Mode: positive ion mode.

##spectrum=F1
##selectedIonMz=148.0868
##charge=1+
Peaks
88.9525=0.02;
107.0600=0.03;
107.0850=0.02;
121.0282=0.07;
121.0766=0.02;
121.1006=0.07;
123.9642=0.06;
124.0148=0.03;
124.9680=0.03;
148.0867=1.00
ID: The ion is C8H10N3+. A better scan would help confirm this. Retention time: 400 s.

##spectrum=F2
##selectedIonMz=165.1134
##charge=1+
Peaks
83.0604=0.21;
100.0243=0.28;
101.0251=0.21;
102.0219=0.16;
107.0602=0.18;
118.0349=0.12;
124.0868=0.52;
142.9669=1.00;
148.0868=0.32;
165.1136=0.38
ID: The ion is C8H13N4+. Retention time: 401 s.

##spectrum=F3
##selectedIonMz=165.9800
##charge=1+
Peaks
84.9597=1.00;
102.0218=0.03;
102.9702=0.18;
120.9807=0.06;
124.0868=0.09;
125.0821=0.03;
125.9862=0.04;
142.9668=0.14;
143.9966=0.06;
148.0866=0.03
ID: Reads as inorganic or metal-containing ion. Estimated probability 0.80. Retention time: 402 s.

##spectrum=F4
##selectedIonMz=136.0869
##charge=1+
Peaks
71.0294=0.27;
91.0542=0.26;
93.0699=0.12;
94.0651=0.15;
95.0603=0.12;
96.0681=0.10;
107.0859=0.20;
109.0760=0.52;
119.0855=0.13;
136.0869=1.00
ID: The ion is C7H10N3+. Retention time: 402 s.

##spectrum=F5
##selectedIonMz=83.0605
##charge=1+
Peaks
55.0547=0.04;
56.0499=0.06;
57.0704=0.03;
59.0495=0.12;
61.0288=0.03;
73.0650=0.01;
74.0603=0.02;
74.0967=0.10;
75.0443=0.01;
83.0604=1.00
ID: Ion formula probably C4H7N2+. Retention time: 402 s.

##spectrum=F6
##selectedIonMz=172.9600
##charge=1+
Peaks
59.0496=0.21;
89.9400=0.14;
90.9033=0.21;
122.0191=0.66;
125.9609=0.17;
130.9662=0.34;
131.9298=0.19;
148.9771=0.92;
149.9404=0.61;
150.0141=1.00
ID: Reads as inorganic or metal-containing ion. Estimated probability 0.80. Retention time: 403 s.

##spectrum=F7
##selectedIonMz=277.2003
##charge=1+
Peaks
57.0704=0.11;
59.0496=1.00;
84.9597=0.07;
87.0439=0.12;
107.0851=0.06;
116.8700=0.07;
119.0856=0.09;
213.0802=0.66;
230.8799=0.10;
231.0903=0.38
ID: Ion formula probably C14H29O5+. A better scan would help confirm this. Estimated probability 0.87. Retention time: 403 s.
Fragment ions: 57.0704 C4H9+; 59.0496 C3H7O+; 87.0439 C4H7O2+ loss of C10H22O3; 107.0851 C8H11+ loss of C6H18O5; 119.0856 C9H11+ loss of C5H18O5

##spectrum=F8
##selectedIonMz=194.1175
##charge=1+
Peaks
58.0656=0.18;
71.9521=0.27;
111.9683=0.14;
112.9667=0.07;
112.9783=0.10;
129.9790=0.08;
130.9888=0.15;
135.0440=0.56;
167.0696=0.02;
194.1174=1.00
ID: Ion C11H16NO2+, likely [M]+ of C11H16NO2; structure open. Retention time: 405 s.

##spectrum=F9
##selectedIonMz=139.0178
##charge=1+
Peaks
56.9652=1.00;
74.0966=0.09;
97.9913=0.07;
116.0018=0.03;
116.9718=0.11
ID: Reads as inorganic or metal-containing ion. Estimated probability 0.80. Retention time: 406 s.

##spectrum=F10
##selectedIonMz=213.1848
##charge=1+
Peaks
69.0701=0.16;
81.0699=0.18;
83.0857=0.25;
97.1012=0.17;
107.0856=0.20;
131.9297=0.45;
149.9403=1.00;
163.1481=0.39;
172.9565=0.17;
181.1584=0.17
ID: The ion is C13H25O2+. Some main peaks are unassigned, so the spectrum may be mixed. Retention time: 410 s.

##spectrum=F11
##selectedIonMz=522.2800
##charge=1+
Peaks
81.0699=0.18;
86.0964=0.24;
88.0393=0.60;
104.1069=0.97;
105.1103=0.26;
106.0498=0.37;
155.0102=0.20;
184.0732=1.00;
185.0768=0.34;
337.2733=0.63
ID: Tentatively the lipid LPS 18:2 (C24H44NO9P, [M+H]+). Estimated probability 0.70. Retention time: 410 s.
Fragment ions: 81.0699 C6H9+; 86.0964 C5H12N+; 88.0393 C3H6NO2+; 104.1069 C5H14NO+; 106.0498 C3H8NO3+; 155.0102 C3H8O5P+; 184.0732 C5H15NO4P+; 337.2733 C21H37O3+ loss of C3H8NO6P

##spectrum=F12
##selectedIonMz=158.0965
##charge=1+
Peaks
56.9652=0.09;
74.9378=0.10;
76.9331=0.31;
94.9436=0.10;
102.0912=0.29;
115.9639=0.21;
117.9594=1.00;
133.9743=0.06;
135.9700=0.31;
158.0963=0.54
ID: Reads as inorganic or metal-containing ion. Estimated probability 0.80. Retention time: 411 s.

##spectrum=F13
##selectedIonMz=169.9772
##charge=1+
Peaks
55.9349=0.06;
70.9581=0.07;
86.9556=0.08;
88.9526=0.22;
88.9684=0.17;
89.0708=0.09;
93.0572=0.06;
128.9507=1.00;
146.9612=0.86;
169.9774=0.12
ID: Reads as inorganic or metal-containing ion. Estimated probability 0.80. Retention time: 412 s.

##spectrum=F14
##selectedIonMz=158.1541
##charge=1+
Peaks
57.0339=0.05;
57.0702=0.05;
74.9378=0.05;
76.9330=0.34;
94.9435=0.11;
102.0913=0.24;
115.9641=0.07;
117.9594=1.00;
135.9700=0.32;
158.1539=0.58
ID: Ion formula probably C9H20NO+. Some main peaks are unassigned, so the spectrum may be mixed. Retention time: 414 s.

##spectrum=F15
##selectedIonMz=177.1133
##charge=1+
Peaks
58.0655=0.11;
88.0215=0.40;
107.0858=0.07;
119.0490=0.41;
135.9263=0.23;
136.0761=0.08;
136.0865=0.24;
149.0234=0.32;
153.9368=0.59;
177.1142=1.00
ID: Ion formula probably C9H13N4+. This ion alone may not settle the call. Retention time: 415 s.

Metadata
Source given for the study: food fermentation metagenome
Acquired on: Q Exactive
Preparation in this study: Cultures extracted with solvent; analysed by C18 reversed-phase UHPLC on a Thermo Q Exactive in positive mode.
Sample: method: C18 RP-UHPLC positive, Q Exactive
Title: cheese cultures - Jan 2018
